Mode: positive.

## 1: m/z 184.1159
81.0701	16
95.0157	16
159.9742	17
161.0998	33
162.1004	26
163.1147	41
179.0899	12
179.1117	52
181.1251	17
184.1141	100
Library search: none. Formula: undetermined. Fragments with one fitting formula: 81.0701 C6H9+. tR 2.4 min.

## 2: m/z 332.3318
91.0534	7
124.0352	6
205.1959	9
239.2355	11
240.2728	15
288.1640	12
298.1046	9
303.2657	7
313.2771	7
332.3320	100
Ion formula C23H42N+; adduct and structure open. tR 2.7 min.

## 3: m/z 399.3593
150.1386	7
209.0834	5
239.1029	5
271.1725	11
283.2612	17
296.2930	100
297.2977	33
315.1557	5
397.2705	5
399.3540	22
[M+H]+ of C23H46N2O3; probably pendecamaine, CCCCCCCCCCCCCCCC(=O)NCCC[N+](C)(C)CC(=O)[O-] or a near isomer. Class: Carboxylic acids and derivatives. Estimated probability 0.78. tR 2.7 min.
Structure candidates for C23H46N2O3 [M+H]+, most likely first: pendecamaine, CCCCCCCCCCCCCCCC(=O)NCCC[N+](C)(C)CC(=O)[O-] 78%; none of these 22%
Peak assignments: 283.2612 = C18H35O2+ (loss of C5H12N2O); 296.2930 = C19H38NO+ (loss of C4H9NO2); 399.3540 = C23H47N2O3+ (precursor)

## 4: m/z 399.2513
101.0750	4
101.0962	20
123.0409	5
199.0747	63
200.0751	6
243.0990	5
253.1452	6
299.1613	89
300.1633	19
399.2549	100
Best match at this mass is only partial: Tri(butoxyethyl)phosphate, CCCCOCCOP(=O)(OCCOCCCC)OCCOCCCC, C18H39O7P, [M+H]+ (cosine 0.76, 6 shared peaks). Formula candidates: C17H39N2O6S+ (71% of fragment height). tR 2.8 min.

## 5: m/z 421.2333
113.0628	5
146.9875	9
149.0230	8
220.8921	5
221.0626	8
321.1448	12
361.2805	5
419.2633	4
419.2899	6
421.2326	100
Tentatively Tri(butoxyethyl)phosphate, CCCCOCCOP(=O)(OCCOCCCC)OCCOCCCC (C18H39O7P, [M+Na]+). tR 2.8 min.

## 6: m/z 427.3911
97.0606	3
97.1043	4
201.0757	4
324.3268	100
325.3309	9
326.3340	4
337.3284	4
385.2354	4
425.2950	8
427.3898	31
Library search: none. Formula candidates: C25H51N2O3+ (29% of fragment height). tR 2.9 min.

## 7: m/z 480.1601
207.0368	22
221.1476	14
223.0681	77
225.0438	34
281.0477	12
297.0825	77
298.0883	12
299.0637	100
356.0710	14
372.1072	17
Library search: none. Formula: undetermined. tR 2.9 min.

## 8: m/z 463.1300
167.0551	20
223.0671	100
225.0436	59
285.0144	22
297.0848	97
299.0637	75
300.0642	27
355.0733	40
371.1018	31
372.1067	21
Ion formula probably C23H22F3N2O3S+. Estimated probability 0.84. tR 2.9 min.
Peak assignments: 372.1067 = C20H19FNO3S+ (loss of C3H3F2N)

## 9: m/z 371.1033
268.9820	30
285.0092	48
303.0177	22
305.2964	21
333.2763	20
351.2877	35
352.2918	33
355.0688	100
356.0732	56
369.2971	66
Reads as siloxane background ion. This scan alone may not settle the call. Estimated probability 0.89. tR 3.1 min.

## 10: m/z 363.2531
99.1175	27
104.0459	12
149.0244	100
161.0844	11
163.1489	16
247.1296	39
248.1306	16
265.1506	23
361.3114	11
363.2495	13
[M+H]+ of C22H34O4; a weak lead is Diheptyl phthalate, CCCCCCCOC(=O)c1ccccc1C(=O)OCCCCCCC or something close to it. Class: Benzene and substituted derivatives. Estimated probability 0.58. tR 3.1 min.
Structure candidates for C22H34O4 [M+H]+, most likely first: Diheptyl phthalate, CCCCCCCOC(=O)c1ccccc1C(=O)OCCCCCCC 18%; Diisoheptyl phthalate, CC(C)CCCCOC(=O)c1ccccc1C(=O)OCCCCC(C)C 11%; bis(4-methylhexyl) benzene-1,2-dicarboxylate, CCC(C)CCCOC(=O)c1ccccc1C(=O)OCCCC(C)CC 5%; none of these 66%
Peak assignments: 99.1175 = C7H15+; 149.0244 = C8H5O3+; 163.1489 = C12H19+; 363.2495 = C22H35O4+ (precursor)

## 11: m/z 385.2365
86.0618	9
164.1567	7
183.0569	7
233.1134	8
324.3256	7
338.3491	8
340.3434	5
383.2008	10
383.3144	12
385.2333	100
Ion formula probably C22H34NaO4+. This ion alone may not settle the call. tR 3.2 min.

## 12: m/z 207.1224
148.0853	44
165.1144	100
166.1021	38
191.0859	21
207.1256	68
Ion formula probably C10H15N4O+. This scan alone may not settle the call. tR 3.2 min.

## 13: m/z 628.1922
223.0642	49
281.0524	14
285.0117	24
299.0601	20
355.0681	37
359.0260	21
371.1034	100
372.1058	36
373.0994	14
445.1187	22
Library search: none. Formula: undetermined. tR 3.3 min.

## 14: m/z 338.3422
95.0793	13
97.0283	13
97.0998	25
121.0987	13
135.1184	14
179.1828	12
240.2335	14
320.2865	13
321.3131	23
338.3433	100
Ion formula probably C22H44NO+. tR 3.4 min.

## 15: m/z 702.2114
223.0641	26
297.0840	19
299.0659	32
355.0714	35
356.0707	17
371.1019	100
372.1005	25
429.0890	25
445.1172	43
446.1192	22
Reads as siloxane background ion. Estimated probability 0.95. tR 3.5 min.

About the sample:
MS platform: maXis
Run type: blank
Project: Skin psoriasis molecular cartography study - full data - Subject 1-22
